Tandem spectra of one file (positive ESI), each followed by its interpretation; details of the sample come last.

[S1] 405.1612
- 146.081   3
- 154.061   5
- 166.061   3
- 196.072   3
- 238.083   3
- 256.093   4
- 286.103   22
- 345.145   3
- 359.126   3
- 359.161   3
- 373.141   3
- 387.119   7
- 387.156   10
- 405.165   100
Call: Likely metal adduct ion. Estimated probability 0.59. Retention time: 7.9 min.

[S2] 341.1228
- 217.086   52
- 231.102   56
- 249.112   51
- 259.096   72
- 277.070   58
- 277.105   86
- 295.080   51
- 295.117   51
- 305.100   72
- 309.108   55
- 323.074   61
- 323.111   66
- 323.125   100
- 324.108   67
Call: C16H21O8+; most likely C16H20O8 as [M+H]+. No structure assigned. Estimated probability 0.89. Retention time: 7.9 min.
Peak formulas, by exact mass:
- 217.086 = C13H13O3+
- 231.102 = C14H15O3+
- 249.112 = C14H17O4+
- 259.096 = C15H15O4+
- 277.070 = C14H13O6+
- 295.117 = C15H19O6+

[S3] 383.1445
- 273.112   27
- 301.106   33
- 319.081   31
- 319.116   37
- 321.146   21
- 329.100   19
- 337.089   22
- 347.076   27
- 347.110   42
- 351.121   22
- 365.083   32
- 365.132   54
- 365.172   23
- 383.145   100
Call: Best ion formula, uncertain: C17H23N2O8+. Another ion of the same compound would help confirm this. Estimated probability 0.71. Retention time: 7.9 min.
Peak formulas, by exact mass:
- 273.112 = C16H17O4+
- 319.081 = C16H15O7+
- 383.145 = C17H23N2O8+ (precursor)

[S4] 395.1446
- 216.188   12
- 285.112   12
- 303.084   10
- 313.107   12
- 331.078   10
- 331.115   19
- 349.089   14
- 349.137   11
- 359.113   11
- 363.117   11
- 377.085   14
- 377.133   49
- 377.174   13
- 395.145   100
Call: Likely metal adduct ion. Estimated probability 0.68. Retention time: 7.9 min.

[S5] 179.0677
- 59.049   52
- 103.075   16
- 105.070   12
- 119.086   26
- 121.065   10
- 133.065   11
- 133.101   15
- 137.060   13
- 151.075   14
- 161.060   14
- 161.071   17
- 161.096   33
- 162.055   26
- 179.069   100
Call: Best ion formula, uncertain: C8H12NaO3+. Retention time: 7.9 min.

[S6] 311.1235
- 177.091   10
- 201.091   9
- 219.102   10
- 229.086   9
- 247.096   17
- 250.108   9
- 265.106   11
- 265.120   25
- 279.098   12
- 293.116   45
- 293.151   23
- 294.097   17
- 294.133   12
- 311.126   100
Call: Best ion formula, uncertain: C14H19N2O6+. Estimated probability 0.57. Retention time: 7.9 min.
Peak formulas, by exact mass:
- 177.091 = C11H13O2+
- 201.091 = C13H13O2+
- 219.102 = C13H15O3+
- 250.108 = C13H16NO4+
- 279.098 = C13H15N2O5+
- 294.097 = C14H16NO6+
- 311.126 = C14H19N2O6+ (precursor)

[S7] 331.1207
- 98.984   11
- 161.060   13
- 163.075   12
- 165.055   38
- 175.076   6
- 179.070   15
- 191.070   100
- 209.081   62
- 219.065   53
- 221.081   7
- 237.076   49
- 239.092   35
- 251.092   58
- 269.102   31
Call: Probably not a sample metabolite as such: calcium adduct ion, CaC17H23O4+. Estimated probability 0.51. Retention time: 7.9 min.

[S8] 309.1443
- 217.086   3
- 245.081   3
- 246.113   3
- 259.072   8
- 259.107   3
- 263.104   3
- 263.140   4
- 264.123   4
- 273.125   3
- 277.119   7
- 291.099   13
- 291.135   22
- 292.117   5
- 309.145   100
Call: Best ion formula, uncertain: C15H21N2O5+. Estimated probability 0.89. Retention time: 7.9 min.
Peak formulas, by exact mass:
- 217.086 = C13H13O3+
- 245.081 = C14H13O4+
- 246.113 = C14H16NO3+
- 259.107 = C14H15N2O3+
- 263.140 = C14H19N2O3+
- 264.123 = C14H18NO4+
- 277.119 = C14H17N2O4+
- 291.135 = C15H19N2O4+
- 292.117 = C15H18NO5+
- 309.145 = C15H21N2O5+ (precursor)

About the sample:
Source given for the study: environmental samples
Method: laboratory 24
Extract: PPL solid-phase extraction
Material: algae extract 5% in marine DOM
Dataset: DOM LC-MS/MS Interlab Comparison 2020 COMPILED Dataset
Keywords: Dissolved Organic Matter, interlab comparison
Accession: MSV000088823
